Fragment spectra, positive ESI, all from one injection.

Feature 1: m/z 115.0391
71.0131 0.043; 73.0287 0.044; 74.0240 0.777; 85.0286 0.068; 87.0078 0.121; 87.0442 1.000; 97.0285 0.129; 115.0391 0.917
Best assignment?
C5H7O3+; most likely C5H6O3 as [M+H]+. No structure assigned. Retention 1.5 min.
Structure candidates for C5H6O3 [M+H]+, most likely first: 2,3-dihydro-1,4-dioxepin-5-one, O=C1C=COCCO1: 13% | 2H-pyran-4,5-diol, OC1=CCOC=C1O: 3% | none of these: 84%
Peak assignments: 115.0391 C5H7O3+ precursor | 97.0285 C5H5O2+ (H2O lost) | 87.0442 C4H7O2+ (CO lost) | 87.0078 C3H3O3+ (C2H4 lost) | 85.0286 C4H5O2+ (CH2O lost) | 73.0287 C3H5O2+ (C2H2O lost) | 71.0131 C3H3O2+ (C2H4O lost)

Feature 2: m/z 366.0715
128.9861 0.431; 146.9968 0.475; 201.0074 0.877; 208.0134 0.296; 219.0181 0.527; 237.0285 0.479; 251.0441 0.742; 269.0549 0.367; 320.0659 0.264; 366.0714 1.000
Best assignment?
Reads as metal adduct ion. Retention 1.5 min.

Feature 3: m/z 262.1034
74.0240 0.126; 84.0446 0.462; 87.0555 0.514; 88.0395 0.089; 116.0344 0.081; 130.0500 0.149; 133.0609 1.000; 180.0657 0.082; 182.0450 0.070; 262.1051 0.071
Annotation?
Tentatively gamma-Glutamylasparagine, NC(=O)CC(NC(=O)CCC(N)C(=O)O)C(=O)O (C9H15N3O6, [M+H]+). Retention 1.5 min.
Structure candidates for C9H15N3O6 [M+H]+, most likely first: gamma-Glutamylasparagine, NC(=O)CC(NC(=O)CCC(N)C(=O)O)C(=O)O: 61% | glu-asn, NC(=O)CC(NC(=O)C(N)CCC(=O)O)C(=O)O: 4% | none of these: 35%
Peak assignments: 262.1051 C9H16N3O6+ precursor | 182.0450 C8H8NO4+ (CH8N2O2 lost) | 133.0609 C4H9N2O3+ | 130.0500 C5H8NO3+ | 116.0344 C4H6NO3+ | 88.0395 C3H6NO2+ | 87.0555 C3H7N2O+ | 84.0446 C4H6NO+ | 74.0240 C2H4NO2+

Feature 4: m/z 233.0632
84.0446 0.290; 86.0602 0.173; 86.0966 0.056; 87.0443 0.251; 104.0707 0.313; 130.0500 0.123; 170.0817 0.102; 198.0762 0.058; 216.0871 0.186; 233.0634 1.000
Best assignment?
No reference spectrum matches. Formula: undetermined. By mass alone: 130.0500 C5H8NO3+, 87.0443 C4H7O2+, 86.0602 C4H8NO+, 84.0446 C4H6NO+. Retention 1.5 min.

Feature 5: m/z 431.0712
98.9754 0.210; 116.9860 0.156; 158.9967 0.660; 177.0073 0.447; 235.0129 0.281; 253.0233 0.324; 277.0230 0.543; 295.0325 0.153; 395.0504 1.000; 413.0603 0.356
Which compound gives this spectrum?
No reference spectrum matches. Formula: undetermined. Neutral losses: H2O to 413.0603, 2 H2O to 395.0504. Retention 1.5 min.

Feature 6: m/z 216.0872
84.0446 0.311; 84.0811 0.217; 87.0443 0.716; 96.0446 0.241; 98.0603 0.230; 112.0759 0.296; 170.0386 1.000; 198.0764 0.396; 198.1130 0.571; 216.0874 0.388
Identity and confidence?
Ion formula C9H14NO5+; adduct and structure open. Retention 1.5 min.
Peak assignments: 216.0874 C9H14NO5+ precursor | 198.0764 C9H12NO4+ (H2O lost) | 112.0759 C6H10NO+ | 98.0603 C5H8NO+ | 96.0446 C5H6NO+ | 87.0443 C4H7O2+ | 84.0811 C5H10N+ | 84.0446 C4H6NO+

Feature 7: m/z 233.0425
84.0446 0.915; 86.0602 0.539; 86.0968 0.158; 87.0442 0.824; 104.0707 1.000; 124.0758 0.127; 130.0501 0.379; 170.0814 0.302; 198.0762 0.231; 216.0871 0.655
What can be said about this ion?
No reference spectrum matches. Formula: undetermined. By mass alone: 130.0501 C5H8NO3+, 104.0707 C4H10NO2+, 87.0442 C4H7O2+, 86.0602 C4H8NO+, 84.0446 C4H6NO+. Retention 1.5 min.

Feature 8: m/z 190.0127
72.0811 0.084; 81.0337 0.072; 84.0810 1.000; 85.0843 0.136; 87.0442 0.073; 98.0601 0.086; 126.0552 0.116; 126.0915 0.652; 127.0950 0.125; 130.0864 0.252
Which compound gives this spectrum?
Ion formula probably C5H5KN5O+. This ion alone may not settle the call. Some main peaks are unassigned, so the spectrum may be mixed. Retention 1.5 min.

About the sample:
Source: Solanum lycopersicum
Mass spectrometer: Q Exactive
Method: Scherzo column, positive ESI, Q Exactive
Extract: methanol-water (1:1)
Material: Mesocarp
Study: Tomato Endophyte Positive Mode
